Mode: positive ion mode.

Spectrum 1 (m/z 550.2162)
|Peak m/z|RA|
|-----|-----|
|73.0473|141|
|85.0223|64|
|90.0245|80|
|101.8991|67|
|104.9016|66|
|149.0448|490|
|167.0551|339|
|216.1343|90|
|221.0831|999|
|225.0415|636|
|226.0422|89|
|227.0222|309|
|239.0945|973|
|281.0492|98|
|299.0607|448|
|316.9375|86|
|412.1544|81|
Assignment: Reads as siloxane background ion. tR 6.6 min.

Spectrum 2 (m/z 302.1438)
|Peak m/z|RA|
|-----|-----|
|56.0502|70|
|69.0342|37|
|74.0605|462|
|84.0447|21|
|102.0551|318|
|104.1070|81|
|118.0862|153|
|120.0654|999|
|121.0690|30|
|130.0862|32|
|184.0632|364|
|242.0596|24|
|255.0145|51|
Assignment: Low-mass fragments fit 120.0654 C4H10NO3+, 118.0862 C5H12NO2+, 104.1070 C5H14NO+, 102.0551 C4H8NO2+, 74.0605 C3H8NO+. tR 1.5 min.

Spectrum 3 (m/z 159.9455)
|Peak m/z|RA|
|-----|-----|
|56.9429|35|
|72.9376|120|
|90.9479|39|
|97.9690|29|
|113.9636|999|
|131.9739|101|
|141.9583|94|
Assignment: Reads as inorganic or metal-containing ion. tR 4.9 min.

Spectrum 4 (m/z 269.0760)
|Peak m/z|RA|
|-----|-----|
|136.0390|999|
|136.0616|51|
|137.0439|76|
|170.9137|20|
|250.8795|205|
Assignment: Ion formula probably C11H13N2O6+. tR 2.2 min.
Assigned peaks: 136.0390 C7H6NO2+

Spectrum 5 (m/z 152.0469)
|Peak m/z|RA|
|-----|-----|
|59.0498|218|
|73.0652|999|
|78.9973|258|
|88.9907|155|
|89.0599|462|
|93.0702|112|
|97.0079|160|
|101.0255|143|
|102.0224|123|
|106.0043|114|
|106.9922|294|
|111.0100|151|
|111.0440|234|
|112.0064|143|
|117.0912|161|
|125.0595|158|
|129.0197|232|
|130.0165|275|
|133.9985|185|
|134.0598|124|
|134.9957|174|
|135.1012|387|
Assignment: Neutral losses: C2H6O to 106.0043. Low-mass fragments fit 111.0440 C6H7O2+, 89.0599 C4H9O2+, 73.0652 C4H9O+, 59.0498 C3H7O+. Commonly read as 89.0599 (polyethylene glycol unit), though other structures fit. tR 1.3 min.

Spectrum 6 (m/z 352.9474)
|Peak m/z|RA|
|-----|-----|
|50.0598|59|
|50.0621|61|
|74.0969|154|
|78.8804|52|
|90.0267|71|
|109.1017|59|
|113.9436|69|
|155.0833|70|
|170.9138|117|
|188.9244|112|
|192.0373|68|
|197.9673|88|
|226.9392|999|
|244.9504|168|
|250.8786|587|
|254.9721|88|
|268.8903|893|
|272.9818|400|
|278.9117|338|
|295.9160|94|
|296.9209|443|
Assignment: Reads as inorganic or metal-containing ion. tR 2.7 min.

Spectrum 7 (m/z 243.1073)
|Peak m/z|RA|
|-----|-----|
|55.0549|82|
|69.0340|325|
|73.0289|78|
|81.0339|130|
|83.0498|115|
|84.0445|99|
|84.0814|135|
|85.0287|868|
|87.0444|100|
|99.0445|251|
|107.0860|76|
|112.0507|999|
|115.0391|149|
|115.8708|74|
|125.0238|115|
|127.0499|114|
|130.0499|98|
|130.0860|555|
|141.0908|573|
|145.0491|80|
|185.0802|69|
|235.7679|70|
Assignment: Low-mass fragments fit 130.0860 C6H12NO2+, 130.0499 C5H8NO3+, 127.0499 C5H7N2O2+, 125.0238 C6H5O3+, 107.0860 C8H11+, 99.0445 C5H7O2+, 84.0445 C4H6NO+, 83.0498 C5H7O+, 81.0339 C5H5O+, 73.0289 C3H5O2+, 69.0340 C4H5O+, 55.0549 C4H7+. Formula candidates: C9H15N4O4+, score 0.22. tR 1.8 min.

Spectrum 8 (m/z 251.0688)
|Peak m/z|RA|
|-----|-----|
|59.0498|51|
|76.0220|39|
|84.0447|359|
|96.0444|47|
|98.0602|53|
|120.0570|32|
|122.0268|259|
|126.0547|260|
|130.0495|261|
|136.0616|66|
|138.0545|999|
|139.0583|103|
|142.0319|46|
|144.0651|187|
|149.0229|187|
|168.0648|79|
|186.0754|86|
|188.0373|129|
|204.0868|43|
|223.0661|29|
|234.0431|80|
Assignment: [M+H]+ of C8H14N2O5S; probably gamma-Glutamylcysteine, NC(CCC(=O)NC(CS)C(=O)O)C(=O)O or a near isomer. Likely class: Carboxylic acids and derivatives. tR 1.6 min.
Possible structures for C8H14N2O5S [M+H]+ (probability): gamma-Glutamylcysteine, NC(CCC(=O)NC(CS)C(=O)O)C(=O)O 0.26 | other 0.74
Assigned peaks: 234.0431 C8H12NO5S+ (NH3 lost) | 204.0868 C8H14NO5+ (HNS lost) | 188.0373 C7H10NO3S+ (CH5NO2 lost) | 186.0754 C8H12NO4+ (H3NOS lost) | 168.0648 C8H10NO3+ (H5NO2S lost) | 149.0229 C8H5O3+ | 144.0651 C6H10NO3+ | 142.0319 C6H8NOS+ | 138.0545 C7H8NO2+ | 130.0495 C5H8NO3+ | 126.0547 C6H8NO2+ | 122.0268 C3H8NO2S+ | 98.0602 C5H8NO+ | 96.0444 C5H6NO+ | 84.0447 C4H6NO+ | 59.0498 C3H7O+

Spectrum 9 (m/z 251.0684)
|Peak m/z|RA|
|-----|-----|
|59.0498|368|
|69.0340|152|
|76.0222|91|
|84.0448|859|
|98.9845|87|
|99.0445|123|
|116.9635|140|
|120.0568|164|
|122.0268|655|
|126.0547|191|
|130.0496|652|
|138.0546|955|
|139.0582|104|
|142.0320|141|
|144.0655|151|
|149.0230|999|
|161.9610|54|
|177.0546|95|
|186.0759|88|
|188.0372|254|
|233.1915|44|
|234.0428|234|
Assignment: [M+H]+ of C8H14N2O5S; probably gamma-Glutamylcysteine, NC(CCC(=O)NC(CS)C(=O)O)C(=O)O or a near isomer. Likely class: Carboxylic acids and derivatives. tR 2.0 min.
Possible structures for C8H14N2O5S [M+H]+ (probability): gamma-Glutamylcysteine, NC(CCC(=O)NC(CS)C(=O)O)C(=O)O 0.26 | other 0.74
Assigned peaks: 234.0428 C8H12NO5S+ (NH3 lost) | 188.0372 C7H10NO3S+ (CH5NO2 lost) | 186.0759 C8H12NO4+ (H3NOS lost) | 149.0230 C8H5O3+ | 144.0655 C6H10NO3+ | 142.0320 C6H8NOS+ | 138.0546 C7H8NO2+ | 130.0496 C5H8NO3+ | 126.0547 C6H8NO2+ | 122.0268 C3H8NO2S+ | 120.0568 C8H8O+• | 116.9635 C3HO3S+ | 99.0445 C5H7O2+ | 84.0448 C4H6NO+ | 76.0222 C2H6NS+ | 69.0340 C4H5O+ | 59.0498 C3H7O+

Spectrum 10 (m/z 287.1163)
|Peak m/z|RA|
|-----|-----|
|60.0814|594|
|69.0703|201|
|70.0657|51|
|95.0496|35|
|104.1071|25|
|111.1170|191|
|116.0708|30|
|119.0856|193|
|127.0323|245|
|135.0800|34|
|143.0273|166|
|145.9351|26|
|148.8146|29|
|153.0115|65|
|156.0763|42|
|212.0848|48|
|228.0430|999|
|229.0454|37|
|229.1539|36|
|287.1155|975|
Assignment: Neutral losses: C3H9N to 228.0430. Formula candidates: C11H19N4O3S+, score 0.66. Top candidate: [M+H]+ of C11H18N4O3S. Assuming C11H19N4O3S+: peaks explained: 228.0430 C8H10N3O3S+, 212.0848 C9H14N3OS+, 156.0763 C6H10N3O2+, 153.0115 C6H5N2OS+, 143.0273 C5H7N2OS+, 127.0323 C5H7N2S+, 119.0856 C9H11+, 111.1170 C8H15+, 70.0657 C4H8N+, 69.0703 C5H9+, 60.0814 C3H10N+. tR 1.3 min.

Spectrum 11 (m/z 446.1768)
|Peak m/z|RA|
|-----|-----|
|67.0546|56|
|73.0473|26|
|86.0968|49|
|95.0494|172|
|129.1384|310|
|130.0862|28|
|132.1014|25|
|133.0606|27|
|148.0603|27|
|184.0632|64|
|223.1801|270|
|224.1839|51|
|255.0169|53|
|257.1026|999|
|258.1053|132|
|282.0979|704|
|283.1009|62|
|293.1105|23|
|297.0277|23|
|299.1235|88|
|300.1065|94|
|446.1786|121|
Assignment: Tentatively Tetrahydrofolic acid, Nc1nc2c(c(=O)[nH]1)NC(CNc1ccc(C(=O)NC(CCC(=O)O)C(=O)O)cc1)CN2 (C19H23N7O6, [M+H]+). Likely class: Carboxylic acids and derivatives. tR 1.6 min.
Possible structures for C19H23N7O6 [M+H]+ (probability): Tetrahydrofolic acid, Nc1nc2c(c(=O)[nH]1)NC(CNc1ccc(C(=O)NC(CCC(=O)O)C(=O)O)cc1)CN2 0.69 | other 0.31
Assigned peaks: 446.1786 C19H24N7O6+ (precursor) | 129.1384 C7H17N2+ | 95.0494 C6H7O+ | 86.0968 C5H12N+ | 67.0546 C5H7+

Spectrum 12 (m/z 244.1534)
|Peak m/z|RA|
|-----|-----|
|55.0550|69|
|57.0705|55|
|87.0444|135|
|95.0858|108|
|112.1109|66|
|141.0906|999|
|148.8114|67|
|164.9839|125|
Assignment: Tentatively Butane-1,4-diyl bis(2-methylprop-2-enoate), C=C(C)C(=O)OCCCCOC(=O)C(=C)C or a related isomer (C12H18O4, [M+NH4]+). tR 5.3 min.
Possible structures for C12H18O4 [M+NH4]+ (probability): Butane-1,4-diyl bis(2-methylprop-2-enoate), C=C(C)C(=O)OCCCCOC(=O)C(=C)C 0.20 | 1,3-Butyleneglycol dimethacrylate, C=C(C)C(=O)OCCC(C)OC(=O)C(=C)C 0.20 | other 0.60
Assigned peaks: 141.0906 C8H13O2+ | 95.0858 C7H11+ | 87.0444 C4H7O2+ | 57.0705 C4H9+ | 55.0550 C4H7+

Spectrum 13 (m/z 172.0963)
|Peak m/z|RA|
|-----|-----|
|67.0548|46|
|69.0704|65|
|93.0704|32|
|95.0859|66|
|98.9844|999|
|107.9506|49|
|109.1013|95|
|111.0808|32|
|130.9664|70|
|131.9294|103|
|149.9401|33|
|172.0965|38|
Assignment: Ion C8H14NO3+, likely [M+NH4]+ of C8H10O3; structure open. Some main peaks are unassigned, so the spectrum may be mixed. tR 2.8 min.

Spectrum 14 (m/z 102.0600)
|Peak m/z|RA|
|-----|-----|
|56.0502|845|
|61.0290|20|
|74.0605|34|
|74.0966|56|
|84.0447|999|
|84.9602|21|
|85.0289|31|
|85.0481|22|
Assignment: No confident match or formula. tR 1.5 min.

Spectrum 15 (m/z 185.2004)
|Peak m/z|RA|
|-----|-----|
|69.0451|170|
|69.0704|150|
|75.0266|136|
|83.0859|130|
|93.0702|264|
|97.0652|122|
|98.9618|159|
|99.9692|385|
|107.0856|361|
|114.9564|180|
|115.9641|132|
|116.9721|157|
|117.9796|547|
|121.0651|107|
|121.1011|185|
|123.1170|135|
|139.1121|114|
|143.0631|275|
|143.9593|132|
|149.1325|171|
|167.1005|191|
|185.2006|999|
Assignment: Low-mass fragments fit 83.0859 C6H11+, 69.0704 C5H9+. tR 3.3 min.

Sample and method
Listed for the study as a whole: Bacteria, Fungi
MS platform: Q Exactive Plus
Preparation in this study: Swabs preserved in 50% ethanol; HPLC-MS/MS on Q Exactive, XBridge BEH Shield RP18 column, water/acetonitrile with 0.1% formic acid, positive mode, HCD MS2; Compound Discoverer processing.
Material: building material coupon swab
Setting: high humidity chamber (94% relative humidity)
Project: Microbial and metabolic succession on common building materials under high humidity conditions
Tags: metabolomics, built environment
Accession: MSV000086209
